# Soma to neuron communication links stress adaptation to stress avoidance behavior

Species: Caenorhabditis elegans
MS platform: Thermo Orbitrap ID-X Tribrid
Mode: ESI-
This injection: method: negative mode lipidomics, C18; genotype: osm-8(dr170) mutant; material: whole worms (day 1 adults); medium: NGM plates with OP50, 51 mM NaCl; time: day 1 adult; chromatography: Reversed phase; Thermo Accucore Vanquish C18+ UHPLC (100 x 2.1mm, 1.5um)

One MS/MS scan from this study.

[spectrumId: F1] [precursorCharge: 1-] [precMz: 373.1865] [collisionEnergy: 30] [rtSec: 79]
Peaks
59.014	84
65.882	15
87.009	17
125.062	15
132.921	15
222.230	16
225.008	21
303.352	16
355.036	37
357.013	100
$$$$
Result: Ion formula C18H29O8-; adduct and structure open. A better scan would help confirm this. Much of the strong signal is not assigned to this ion. The spectrum may be mixed.
